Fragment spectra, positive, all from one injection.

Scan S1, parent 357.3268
72.081 <5> [C4H10N+]  74.938 <9>  91.054 <100> [C7H7+]  115.964 <66>  133.975 <8>  154.142 <4>  265.265 <31> [C17H33N2+ (C7H8 lost)]  307.684 <5>  357.328 <43> [C24H41N2+ (precursor)]
ID: Best ion formula, uncertain: C24H41N2+. Eluted at 8.8 min.

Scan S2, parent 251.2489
55.054 <10> [C4H7+ (C12H24N2 lost)]  57.070 <4> [C4H9+ (C12H22N2 lost)]  81.070 <3> [C6H9+ (C10H22N2 lost)]  83.087 <4>  85.076 <42> [C4H9N2+ (C12H22 lost)]  98.084 <10>  125.106 <5>  167.086 <18>  195.081 <11>  204.930 <4>  208.158 <5>  209.857 <4>  251.249 <100> [C16H31N2+ (precursor)]
ID: Likely formula C16H30N2 ([M+H]+, ion C16H31N2+). Eluted at 8.7 min.
Candidates for C16H30N2 [M+H]+, with the chance of each: 1,4-dicyclohexylpiperazine, C1CCC(N2CCN(C3CCCCC3)CC2)CC1: 10%; something else: 90%

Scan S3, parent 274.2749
57.070 <2>  58.065 <100> [C3H8N+]  62.060 <11> [C2H8NO+]  69.070 <4>  72.081 <4>  83.085 <3>  119.085 <3>  196.113 <3>  212.923 <3>  274.275 <34> [C16H36NO2+ (precursor)]
ID: Likely formula C16H35NO2 ([M+H]+, ion C16H36NO2+). Eluted at 8.7 min.
Candidates for C16H35NO2 [M+H]+, with the chance of each: 2-hydroxy-N,N-dimethyltetradecan-1-amine oxide, CCCCCCCCCCCCC(O)C[N+](C)(C)[O-]: 6%; 14-hydroxy-N,N-dimethyltetradecan-1-amine oxide, C[N+](C)([O-])CCCCCCCCCCCCCCO: 6%; something else: 88%

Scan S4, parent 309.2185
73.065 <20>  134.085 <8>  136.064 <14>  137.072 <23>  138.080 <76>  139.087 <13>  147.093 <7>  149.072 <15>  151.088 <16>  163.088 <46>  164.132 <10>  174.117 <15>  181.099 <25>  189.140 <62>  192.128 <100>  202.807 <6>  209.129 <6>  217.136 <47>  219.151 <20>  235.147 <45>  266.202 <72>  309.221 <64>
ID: Low-mass fragments fit 139.087 C7H11N2O+, 73.065 C4H9O+. Eluted at 9.1 min.

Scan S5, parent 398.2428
76.069 <5>  89.060 <28>  91.054 <6> [C7H7+]  115.964 <35>  133.086 <6>  305.220 <6> [C16H30N2NaO2+ (C5H3NO lost)]  398.244 <100> [C21H33N3NaO3+ (precursor)]
ID: Likely formula C21H33N3O3 ([M+Na]+, ion C21H33N3NaO3+). This ion alone may not settle the call. Eluted at 8.9 min.

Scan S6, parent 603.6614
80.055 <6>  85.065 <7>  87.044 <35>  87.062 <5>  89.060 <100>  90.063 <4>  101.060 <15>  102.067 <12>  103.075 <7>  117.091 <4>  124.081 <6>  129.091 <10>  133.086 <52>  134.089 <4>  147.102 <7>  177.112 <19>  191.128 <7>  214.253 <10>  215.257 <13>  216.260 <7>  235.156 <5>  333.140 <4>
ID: Low-mass fragments fit 147.102 C7H15O3+, 133.086 C6H13O3+, 129.091 C7H13O2+, 103.075 C5H11O2+, 101.060 C5H9O2+, 89.060 C4H9O2+, 87.044 C4H7O2+, 85.065 C5H9O+. Often a marker: 133.086 (polyethylene glycol unit), 89.060 (polyethylene glycol unit); isomers are possible. Eluted at 9.1 min.

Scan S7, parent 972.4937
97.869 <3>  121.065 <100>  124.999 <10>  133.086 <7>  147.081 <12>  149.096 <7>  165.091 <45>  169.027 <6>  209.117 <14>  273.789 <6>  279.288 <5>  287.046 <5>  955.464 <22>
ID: Losses from the precursor: NH3 to 955.464. Low-mass fragments fit 165.091 C10H13O2+, 149.096 C10H13O+, 133.086 C6H13O3+, 121.065 C8H9O+. Eluted at 8.4 min.

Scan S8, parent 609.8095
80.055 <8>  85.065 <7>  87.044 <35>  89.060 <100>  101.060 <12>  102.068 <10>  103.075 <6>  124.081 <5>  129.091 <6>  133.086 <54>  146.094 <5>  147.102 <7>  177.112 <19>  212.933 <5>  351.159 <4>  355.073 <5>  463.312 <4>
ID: Low-mass fragments fit 147.102 C7H15O3+, 133.086 C6H13O3+, 129.091 C7H13O2+, 103.075 C5H11O2+, 101.060 C5H9O2+, 89.060 C4H9O2+, 87.044 C4H7O2+, 85.065 C5H9O+. Often a marker: 133.086 (polyethylene glycol unit), 89.060 (polyethylene glycol unit); isomers are possible. Eluted at 9.0 min.

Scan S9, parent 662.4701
87.044 <25> [C4H7O2+]  89.060 <100> [C4H9O2+]  101.060 <18> [C5H9O2+]  117.091 <9> [C6H13O2+]  129.091 <5> [C7H13O2+]  131.071 <4> [C6H11O3+]  133.086 <52> [C6H13O3+]  177.112 <14> [C8H17O4+]  221.139 <7> [C10H21O5+]  237.141 <4>  300.209 <5>  343.722 <4>  440.054 <4>  572.907 <5>
ID: Likely formula C31H64O13 ([M+NH4]+, ion C31H68NO13+). Eluted at 9.1 min.
Candidates for C31H64O13 [M+NH4]+, with the chance of each: CCCCCCCOCCOCCOCCOCCOCCOCCOCCOCCOCCOCCOCCOCCO: 19%; CC(CO)OCC(C)OCC(C)OCC(C)OCC(C)OCC(C)OCC(C)OCCOCCOCCOCCOCCO (in silico): 7%; something else: 74%

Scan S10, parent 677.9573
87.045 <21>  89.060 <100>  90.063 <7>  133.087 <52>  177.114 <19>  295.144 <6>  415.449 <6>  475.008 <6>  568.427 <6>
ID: Low-mass fragments fit 89.060 C4H9O2+, 87.045 C4H7O2+. Often a marker: 89.060 (polyethylene glycol unit); isomers are possible. Eluted at 9.3 min.

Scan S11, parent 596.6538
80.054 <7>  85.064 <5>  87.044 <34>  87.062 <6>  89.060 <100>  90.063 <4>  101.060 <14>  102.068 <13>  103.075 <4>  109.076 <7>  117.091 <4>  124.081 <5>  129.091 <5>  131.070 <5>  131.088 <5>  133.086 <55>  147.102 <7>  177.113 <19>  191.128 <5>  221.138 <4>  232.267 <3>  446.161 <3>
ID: Low-mass fragments fit 147.102 C7H15O3+, 133.086 C6H13O3+, 131.070 C6H11O3+, 109.076 C6H9N2+, 101.060 C5H9O2+, 89.060 C4H9O2+, 87.044 C4H7O2+, 85.064 C5H9O+. Often a marker: 133.086 (polyethylene glycol unit), 89.060 (polyethylene glycol unit); isomers are possible. Eluted at 8.9 min.

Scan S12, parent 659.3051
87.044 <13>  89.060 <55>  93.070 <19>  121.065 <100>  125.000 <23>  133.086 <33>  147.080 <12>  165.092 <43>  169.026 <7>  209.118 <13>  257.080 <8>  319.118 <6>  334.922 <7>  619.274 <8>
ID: Candidate ion formulas, none certain: C33H48NaO12+ (90% of fragment height). Top candidate: [M+Na]+ of C33H48O12. Under C33H48NaO12+: fragment formulas: 319.118 C17H19O6+, 257.080 C15H13O4+, 169.026 C9H6NaO2+, 165.092 C10H13O2+, 147.080 C10H11O+, 133.086 C6H13O3+, 121.065 C8H9O+, 93.070 C7H9+, 89.060 C4H9O2+, 87.044 C4H7O2+. Eluted at 8.4 min.

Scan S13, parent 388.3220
78.110 <5>  89.060 <10>  91.054 <100> [C7H7+]  95.085 <6> [C7H11+]  96.044 <8> [C5H6NO+]  126.055 <10> [C6H8NO2+]  144.066 <25>  245.980 <6>  253.217 <59>  264.183 <6>  296.259 <21>  388.324 <45> [C25H42NO2+ (precursor)]
ID: Likely formula C25H42NO2 ([M]+, ion C25H42NO2+). Eluted at 9.1 min.

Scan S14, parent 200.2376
55.054 <3>  55.934 <23>  57.070 <100> [C4H9+ (C9H21N lost)]  71.085 <21> [C5H11+ (C8H19N lost)]  72.937 <5>  74.096 <1>  76.933 <7>  85.101 <6> [C6H13+ (C7H17N lost)]  89.940 <2>  90.948 <3>  94.943 <2>  96.961 <6>  98.096 <3>  107.950 <3>  114.971 <3>  117.959 <13>  128.951 <10>  135.945 <4>  200.238 <75> [C13H30N+ (precursor)]
ID: Best ion formula, uncertain: C13H30N+. This spectrum alone may not be enough to confirm it. Eluted at 8.6 min.

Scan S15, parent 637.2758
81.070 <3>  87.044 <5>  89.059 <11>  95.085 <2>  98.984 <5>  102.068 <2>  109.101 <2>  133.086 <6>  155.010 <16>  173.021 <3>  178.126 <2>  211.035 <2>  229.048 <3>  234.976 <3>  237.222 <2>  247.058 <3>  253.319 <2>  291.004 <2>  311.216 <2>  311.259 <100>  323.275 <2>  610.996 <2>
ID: Low-mass fragments fit 133.086 C6H13O3+, 89.059 C4H9O2+. Eluted at 8.7 min.

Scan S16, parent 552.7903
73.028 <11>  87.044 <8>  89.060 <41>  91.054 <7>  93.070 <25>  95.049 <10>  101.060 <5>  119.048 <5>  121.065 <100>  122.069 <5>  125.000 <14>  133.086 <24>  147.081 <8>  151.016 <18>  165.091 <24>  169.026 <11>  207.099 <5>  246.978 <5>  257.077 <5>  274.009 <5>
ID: Low-mass fragments fit 165.091 C10H13O2+, 133.086 C6H13O3+, 121.065 C8H9O+, 101.060 C5H9O2+, 95.049 C6H7O+, 93.070 C7H9+, 91.054 C7H7+, 89.060 C4H9O2+, 87.044 C4H7O2+, 73.028 C3H5O2+. Often a marker: 133.086 (polyethylene glycol unit), 89.060 (polyethylene glycol unit); isomers are possible. Eluted at 8.5 min.

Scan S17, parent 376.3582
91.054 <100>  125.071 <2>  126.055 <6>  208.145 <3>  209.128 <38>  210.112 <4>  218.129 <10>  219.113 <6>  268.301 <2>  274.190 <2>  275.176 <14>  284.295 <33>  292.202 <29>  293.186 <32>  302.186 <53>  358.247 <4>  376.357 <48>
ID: The ion is C25H46NO+. Eluted at 8.8 min.

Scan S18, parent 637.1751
80.054 <2>  81.070 <3>  85.065 <2>  87.044 <16> [C4H7O2+]  89.059 <43> [C4H9O2+]  98.984 <5>  101.059 <8> [C5H9O2+]  102.067 <5>  124.080 <3>  129.091 <3>  133.086 <26> [C6H13O3+]  155.010 <15>  173.021 <2>  177.112 <11> [C8H17O4+]  211.037 <2>  229.048 <4>  234.979 <3>  247.059 <2>  291.005 <3>  311.216 <3>  311.258 <100>  311.300 <3>
ID: Best ion formula, uncertain: C27H34NaO16+. Eluted at 8.7 min.

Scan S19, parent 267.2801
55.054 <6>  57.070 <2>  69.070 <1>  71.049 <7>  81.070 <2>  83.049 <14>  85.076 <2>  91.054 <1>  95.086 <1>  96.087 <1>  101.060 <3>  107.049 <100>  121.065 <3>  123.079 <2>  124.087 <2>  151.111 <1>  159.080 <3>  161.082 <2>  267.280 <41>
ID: Best ion formula, uncertain: C17H35N2+. This spectrum alone may not be enough to confirm it. Some main peaks are unassigned, so the spectrum may be mixed. Eluted at 8.9 min.

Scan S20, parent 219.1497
96.081 <4> [C6H10N+ (C7H9NO lost)]  106.065 <4> [C7H8N+ (C6H11NO lost)]  108.068 <5>  108.081 <7> [C7H10N+ (C6H9NO lost)]  109.076 <12> [C6H9N2+ (C7H10O lost)]  110.060 <8> [C6H8NO+ (C7H11N lost)]  120.080 <5> [C8H10N+ (C5H9NO lost)]  121.076 <11> [C7H9N2+ (C6H10O lost)]  123.092 <5> [C7H11N2+ (C6H8O lost)]  133.076 <16> [C8H9N2+ (C5H10O lost)]  135.092 <5> [C8H11N2+ (C5H8O lost)]  144.081 <4> [C10H10N+ (C3H9NO lost)]  147.092 <83> [C9H11N2+ (C4H8O lost)]  148.099 <6>  151.087 <4> [C8H11N2O+ (C5H8 lost)]  160.112 <6> [C11H14N+ (C2H5NO lost)]  161.107 <22> [C10H13N2+ (C3H6O lost)]  162.115 <24> [C10H14N2+•]  175.123 <6> [C11H15N2+ (C2H4O lost)]  176.131 <43> [C11H16N2+•]  177.139 <47> [C11H17N2+ (C2H2O lost)]  219.150 <100> [C13H19N2O+ (precursor)]
ID: Likely formula C13H18N2O ([M+H]+, ion C13H19N2O+). Eluted at 8.3 min.

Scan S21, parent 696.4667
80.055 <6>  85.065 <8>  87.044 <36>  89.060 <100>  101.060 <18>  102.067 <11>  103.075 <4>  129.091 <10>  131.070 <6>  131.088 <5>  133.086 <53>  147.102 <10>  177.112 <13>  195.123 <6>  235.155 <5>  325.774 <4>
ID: Low-mass fragments fit 147.102 C7H15O3+, 133.086 C6H13O3+, 131.070 C6H11O3+, 129.091 C7H13O2+, 101.060 C5H9O2+, 89.060 C4H9O2+, 87.044 C4H7O2+, 85.065 C5H9O+. Often a marker: 133.086 (polyethylene glycol unit), 89.060 (polyethylene glycol unit); isomers are possible. Candidate ion formulas, none certain: C36H67NNaO10+ (89% of fragment height). Eluted at 8.8 min.

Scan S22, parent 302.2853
57.935 <4>  58.065 <41> [C3H8N+]  91.054 <100> [C7H7+]  113.870 <9>  143.855 <2>  151.922 <3>  158.899 <2>  163.821 <2>  165.886 <8>  180.079 <3>  197.876 <2>  198.222 <6> [C13H28N+ (C8H8 lost)]  210.222 <23> [C14H28N+ (C7H8 lost)]  255.882 <4>  302.286 <20> [C21H36N+ (precursor)]
ID: Likely formula C21H36N ([M]+, ion C21H36N+). Class: Benzene and substituted derivatives. Eluted at 9.0 min.
Candidates for C21H36N [M]+, with the chance of each: C=CCCCCCCCCCC[N+](C)(C)Cc1ccccc1 (in silico): 23%; something else: 77%

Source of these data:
Organism or sample type: Escherichia coli
Instrument: Orbitrap ID-X
Method: Orbitrap ID-X LC-MS/MS
Genotype: empty vector control
Extract: butanol
Data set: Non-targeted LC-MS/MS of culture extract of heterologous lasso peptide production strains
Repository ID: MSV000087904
